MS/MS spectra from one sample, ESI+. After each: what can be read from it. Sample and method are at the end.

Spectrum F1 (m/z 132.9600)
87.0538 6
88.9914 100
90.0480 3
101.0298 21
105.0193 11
Likely inorganic or metal-containing ion. A better scan would help confirm this. (p = 0.78). Observed at 11.5 min.

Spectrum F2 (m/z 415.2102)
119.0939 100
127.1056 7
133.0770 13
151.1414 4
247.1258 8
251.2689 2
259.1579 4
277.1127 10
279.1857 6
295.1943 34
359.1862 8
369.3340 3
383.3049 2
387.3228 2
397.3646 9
Tentative composition C24H31O6+. A better scan would help confirm this. Some main peaks are unassigned, so the spectrum may be mixed. Observed at 11.5 min.

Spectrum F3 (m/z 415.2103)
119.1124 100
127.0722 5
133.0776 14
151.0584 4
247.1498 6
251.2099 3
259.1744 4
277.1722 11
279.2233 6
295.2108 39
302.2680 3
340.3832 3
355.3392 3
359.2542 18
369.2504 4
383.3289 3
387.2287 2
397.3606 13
Tentative composition C24H31O6+. A better scan would help confirm this. Some main peaks are unassigned, so the spectrum may be mixed. Observed at 11.5 min.

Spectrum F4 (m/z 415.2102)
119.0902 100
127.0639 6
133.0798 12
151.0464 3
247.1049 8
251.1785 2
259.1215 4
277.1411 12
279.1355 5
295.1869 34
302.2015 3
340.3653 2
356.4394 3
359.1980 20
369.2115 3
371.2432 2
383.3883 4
Tentative composition C24H31O6+. A better scan would help confirm this. Observed at 11.5 min.

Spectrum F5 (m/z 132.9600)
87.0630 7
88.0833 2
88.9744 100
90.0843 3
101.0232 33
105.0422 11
Likely inorganic or metal-containing ion. A better scan would help confirm this. (p = 0.78). Observed at 11.5 min.

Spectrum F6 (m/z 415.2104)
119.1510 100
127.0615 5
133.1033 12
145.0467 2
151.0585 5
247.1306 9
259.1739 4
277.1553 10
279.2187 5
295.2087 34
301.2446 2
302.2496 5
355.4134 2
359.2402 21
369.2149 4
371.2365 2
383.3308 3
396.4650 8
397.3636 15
Tentative composition C24H31O6+. A better scan would help confirm this. Some main peaks are unassigned, so the spectrum may be mixed. Observed at 11.5 min.

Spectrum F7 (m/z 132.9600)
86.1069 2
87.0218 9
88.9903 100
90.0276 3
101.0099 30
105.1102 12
Likely inorganic or metal-containing ion. A better scan would help confirm this. (p = 0.78). Observed at 11.5 min.

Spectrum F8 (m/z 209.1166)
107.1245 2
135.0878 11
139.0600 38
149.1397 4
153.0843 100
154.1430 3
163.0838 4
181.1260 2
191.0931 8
The ion is C12H17O3+. A better scan would help confirm this. Some main peaks are unassigned, so the spectrum may be mixed. Observed at 11.6 min.

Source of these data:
MS platform: LTQ Orbitrap Velos (Thermo Scientific)
Run type: pooled QC
Title: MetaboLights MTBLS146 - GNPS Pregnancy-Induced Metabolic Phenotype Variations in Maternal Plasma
